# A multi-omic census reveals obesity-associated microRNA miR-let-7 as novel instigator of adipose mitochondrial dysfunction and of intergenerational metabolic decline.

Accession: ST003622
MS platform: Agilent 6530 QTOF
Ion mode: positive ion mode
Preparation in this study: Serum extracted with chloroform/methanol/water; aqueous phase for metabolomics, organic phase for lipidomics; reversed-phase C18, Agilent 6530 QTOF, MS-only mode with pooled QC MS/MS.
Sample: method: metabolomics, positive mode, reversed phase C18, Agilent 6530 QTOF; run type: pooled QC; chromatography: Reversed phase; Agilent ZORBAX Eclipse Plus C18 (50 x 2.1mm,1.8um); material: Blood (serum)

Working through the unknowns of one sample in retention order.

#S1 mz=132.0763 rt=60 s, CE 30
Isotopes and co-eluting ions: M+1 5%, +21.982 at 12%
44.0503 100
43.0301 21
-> Tentatively Creatine, CN(CC(=O)O)C(=N)N (C4H9N3O2, [M+H]+). This spectrum alone may not be enough to confirm it.
Structure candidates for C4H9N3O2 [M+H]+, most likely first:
- Creatine, CN(CC(=O)O)C(=N)N: 0.64
- something else: 0.36
Assigned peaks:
- 44.0503 C2H6N+ (C2H4N2O2 lost)

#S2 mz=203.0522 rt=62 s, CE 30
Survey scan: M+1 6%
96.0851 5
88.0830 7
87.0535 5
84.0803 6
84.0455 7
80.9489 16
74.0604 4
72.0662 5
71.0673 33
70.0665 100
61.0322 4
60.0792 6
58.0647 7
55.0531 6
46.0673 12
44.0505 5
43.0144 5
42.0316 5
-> No confident formula. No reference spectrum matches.

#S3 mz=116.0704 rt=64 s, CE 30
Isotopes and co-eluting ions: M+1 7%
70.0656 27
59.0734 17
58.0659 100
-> Likely Proline, O=C(O)C1CCCN1 (C5H9NO2, [M+H]+). Class: Carboxylic acids and derivatives.
Structure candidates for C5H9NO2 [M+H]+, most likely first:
- Proline, O=C(O)C1CCCN1: 0.78
- C[N+]1(C)CC1C(=O)[O-] (in silico): 0.04
- something else: 0.18
Assigned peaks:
- 58.0659 C3H8N+ (C2H2O2 lost)
- 70.0656 C4H8N+ pyrrolinium (proline/pyrrolidine immonium)

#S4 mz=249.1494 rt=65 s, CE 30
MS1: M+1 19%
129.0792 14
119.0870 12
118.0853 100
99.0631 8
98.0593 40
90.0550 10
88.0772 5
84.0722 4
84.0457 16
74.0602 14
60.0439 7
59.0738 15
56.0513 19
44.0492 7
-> Small ions: 74.0602 C3H8NO+, 44.0492 C2H6N+. No confident formula. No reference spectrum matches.

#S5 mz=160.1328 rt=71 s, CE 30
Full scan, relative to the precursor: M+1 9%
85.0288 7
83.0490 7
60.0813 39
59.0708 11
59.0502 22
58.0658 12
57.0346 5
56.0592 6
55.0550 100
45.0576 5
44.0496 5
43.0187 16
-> Ion formula probably C8H18NO2+. This spectrum alone may not be enough to confirm it.
Assigned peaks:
- 43.0187 C2H3O+
- 44.0496 C2H6N+
- 55.0550 C4H7+
- 58.0658 C3H8N+
- 60.0813 C3H10N+
- 83.0490 C5H7O+ (C3H11NO lost)
- 85.0288 C4H5O2+ (C4H13N lost)

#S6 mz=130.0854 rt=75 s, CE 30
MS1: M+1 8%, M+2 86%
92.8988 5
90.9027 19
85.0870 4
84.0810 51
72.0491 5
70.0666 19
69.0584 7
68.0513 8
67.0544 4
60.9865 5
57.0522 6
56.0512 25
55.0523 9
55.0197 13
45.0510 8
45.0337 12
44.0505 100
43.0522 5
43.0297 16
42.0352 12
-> Ion formula probably C6H12NO2+. This spectrum alone may not be enough to confirm it.
Structure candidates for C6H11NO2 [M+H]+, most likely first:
- Pipecolic acid, O=C(O)C1CCCCN1: 0.27
- something else: 0.73
Assigned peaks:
- 44.0505 C2H6N+ (C4H6O2 lost)
- 45.0337 C2H5O+ (C4H7NO lost)
- 67.0544 C5H7+ (CH5NO2 lost)
- 84.0810 C5H10N+ (CH2O2 lost)

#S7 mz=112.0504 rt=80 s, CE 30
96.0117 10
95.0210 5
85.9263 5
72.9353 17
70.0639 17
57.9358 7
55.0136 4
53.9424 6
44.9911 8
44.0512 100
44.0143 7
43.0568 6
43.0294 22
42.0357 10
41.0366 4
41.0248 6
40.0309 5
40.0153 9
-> Ion formula probably C4H6N3O+. This spectrum alone may not be enough to confirm it. Much of the strong signal is not assigned to this ion.

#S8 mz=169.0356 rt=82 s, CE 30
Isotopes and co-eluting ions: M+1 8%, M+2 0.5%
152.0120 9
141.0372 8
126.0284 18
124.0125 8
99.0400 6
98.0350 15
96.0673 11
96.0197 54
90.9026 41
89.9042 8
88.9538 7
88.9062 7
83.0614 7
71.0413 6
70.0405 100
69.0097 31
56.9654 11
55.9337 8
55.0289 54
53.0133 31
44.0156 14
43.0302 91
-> Ion formula probably C5H5N4O3+. This spectrum alone may not be enough to confirm it.
Structure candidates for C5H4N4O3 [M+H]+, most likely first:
- Uric acid, O=c1[nH]c(=O)c2[nH]c(O)nc2[nH]1: 0.35
- 2,4-dihydro-1H-pyrazolo[4,3-d]pyrimidine-3,5,7-trione, O=c1[nH]c(=O)c2[nH][nH]c(=O)c2[nH]1: 0.03
- something else: 0.62
Assigned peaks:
- 53.0133 C2HN2+
- 55.0289 C2H3N2+
- 96.0197 C3H2N3O+ (C2H3NO2 lost)
- 98.0350 C3H4N3O+ (C2HNO2 lost)

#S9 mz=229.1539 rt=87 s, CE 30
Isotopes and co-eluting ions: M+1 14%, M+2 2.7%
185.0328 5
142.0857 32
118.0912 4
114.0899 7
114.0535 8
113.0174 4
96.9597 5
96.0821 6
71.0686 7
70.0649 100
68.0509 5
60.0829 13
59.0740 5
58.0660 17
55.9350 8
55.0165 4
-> Ion formula probably C11H21N2O3+. This spectrum alone may not be enough to confirm it.
Assigned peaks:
- 58.0660 C3H8N+
- 70.0649 C4H8N+
- 142.0857 C7H12NO2+ (C4H9NO lost)

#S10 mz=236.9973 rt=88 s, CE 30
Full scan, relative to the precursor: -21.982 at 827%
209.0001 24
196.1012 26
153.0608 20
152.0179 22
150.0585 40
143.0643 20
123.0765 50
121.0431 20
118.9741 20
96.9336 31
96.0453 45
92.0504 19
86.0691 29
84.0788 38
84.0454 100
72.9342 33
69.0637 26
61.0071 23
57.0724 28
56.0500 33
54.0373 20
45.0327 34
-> No confident formula. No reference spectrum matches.

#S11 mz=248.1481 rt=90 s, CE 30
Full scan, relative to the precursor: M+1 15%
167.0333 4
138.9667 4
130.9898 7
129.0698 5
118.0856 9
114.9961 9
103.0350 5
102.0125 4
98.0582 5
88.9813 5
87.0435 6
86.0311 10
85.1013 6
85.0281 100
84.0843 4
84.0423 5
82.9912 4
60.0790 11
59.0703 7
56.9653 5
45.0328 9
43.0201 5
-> Ion formula probably C11H22NO5+.
Assigned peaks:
- 45.0328 C2H5O+
- 85.0281 C4H5O2+
- 85.1013 C6H13+
- 87.0435 C4H7O2+
- 118.0856 C5H12NO2+
- 129.0698 C10H9+

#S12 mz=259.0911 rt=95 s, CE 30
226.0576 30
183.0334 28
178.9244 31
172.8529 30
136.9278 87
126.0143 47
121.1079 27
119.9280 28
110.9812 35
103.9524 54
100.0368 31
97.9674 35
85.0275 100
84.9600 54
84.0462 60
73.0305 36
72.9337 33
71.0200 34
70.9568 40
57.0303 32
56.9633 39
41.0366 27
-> No confident formula. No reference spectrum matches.

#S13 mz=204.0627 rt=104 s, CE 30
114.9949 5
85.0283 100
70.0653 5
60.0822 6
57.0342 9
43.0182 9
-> Ion formula probably C9H11NNaO3+. This ion alone may not settle the call. The spectrum may be mixed.
Assigned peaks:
- 43.0182 C2H3O+
- 57.0342 C3H5O+
- 70.0653 C4H8N+
- 85.0283 C4H5O2+

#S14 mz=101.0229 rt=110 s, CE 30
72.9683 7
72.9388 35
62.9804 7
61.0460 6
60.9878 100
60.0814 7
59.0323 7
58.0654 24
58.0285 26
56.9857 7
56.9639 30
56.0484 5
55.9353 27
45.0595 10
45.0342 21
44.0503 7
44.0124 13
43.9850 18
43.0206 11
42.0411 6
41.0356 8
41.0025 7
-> Small ions: 41.0025 C2HO+. No confident formula. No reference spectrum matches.

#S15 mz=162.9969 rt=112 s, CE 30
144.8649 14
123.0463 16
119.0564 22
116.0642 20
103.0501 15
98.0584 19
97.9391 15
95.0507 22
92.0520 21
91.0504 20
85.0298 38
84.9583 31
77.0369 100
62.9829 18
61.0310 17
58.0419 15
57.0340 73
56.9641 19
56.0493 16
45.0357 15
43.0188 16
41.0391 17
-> No confident formula. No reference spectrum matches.

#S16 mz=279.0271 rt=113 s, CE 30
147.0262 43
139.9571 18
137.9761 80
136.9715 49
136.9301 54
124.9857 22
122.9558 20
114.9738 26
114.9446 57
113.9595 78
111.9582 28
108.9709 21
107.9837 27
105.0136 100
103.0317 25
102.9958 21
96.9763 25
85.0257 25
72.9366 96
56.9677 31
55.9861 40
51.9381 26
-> Mass differences fit C6H8O6 to 102.9958. No confident formula. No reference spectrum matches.

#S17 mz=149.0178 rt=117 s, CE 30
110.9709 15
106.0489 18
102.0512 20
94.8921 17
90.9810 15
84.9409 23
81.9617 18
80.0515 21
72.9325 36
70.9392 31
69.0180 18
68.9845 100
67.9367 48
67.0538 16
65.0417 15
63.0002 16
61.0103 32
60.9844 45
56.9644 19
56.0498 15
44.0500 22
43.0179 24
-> No confident formula. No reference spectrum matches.

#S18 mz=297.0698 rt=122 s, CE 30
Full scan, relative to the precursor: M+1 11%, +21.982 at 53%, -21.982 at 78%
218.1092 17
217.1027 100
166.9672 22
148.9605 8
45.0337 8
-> Ion formula probably C8H19NaO8P+. This ion alone may not settle the call.

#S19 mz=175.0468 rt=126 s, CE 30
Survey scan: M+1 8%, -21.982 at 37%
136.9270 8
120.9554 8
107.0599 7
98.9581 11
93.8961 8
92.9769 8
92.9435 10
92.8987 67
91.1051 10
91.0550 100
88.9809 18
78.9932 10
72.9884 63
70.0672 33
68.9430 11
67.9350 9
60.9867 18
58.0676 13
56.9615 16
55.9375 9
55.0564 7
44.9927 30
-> Small ions: 107.0599 C6H7N2+. No confident formula. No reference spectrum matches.

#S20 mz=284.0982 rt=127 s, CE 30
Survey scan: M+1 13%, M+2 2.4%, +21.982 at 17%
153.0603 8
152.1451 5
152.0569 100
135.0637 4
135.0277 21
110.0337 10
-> Ion C10H14N5O5+, likely [M+H]+ of C10H13N5O5; structure open. Class: Purine nucleosides. A better scan would help confirm this.
Structure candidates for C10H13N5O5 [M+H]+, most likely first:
- Guanosine, Nc1nc2c(ncn2C2OC(CO)C(O)C2O)c(=O)[nH]1: 0.39
- something else: 0.61
Assigned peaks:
- 152.0569 C5H6N5O+

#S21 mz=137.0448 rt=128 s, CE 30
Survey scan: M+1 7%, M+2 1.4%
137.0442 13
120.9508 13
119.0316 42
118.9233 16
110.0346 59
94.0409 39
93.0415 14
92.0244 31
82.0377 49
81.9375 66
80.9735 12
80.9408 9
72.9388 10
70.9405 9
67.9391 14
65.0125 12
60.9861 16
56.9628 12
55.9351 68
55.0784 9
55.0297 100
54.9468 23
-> The ion is C5H5N4O+. A better scan would help confirm this. Much of the strong signal is not assigned to this ion.

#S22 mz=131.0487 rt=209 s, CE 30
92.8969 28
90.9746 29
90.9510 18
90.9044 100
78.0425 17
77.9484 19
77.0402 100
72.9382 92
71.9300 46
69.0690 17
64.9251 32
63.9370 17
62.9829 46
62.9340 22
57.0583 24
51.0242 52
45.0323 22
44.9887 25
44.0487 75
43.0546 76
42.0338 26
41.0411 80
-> Small ions: 43.0546 C3H7+. No confident formula. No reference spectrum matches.
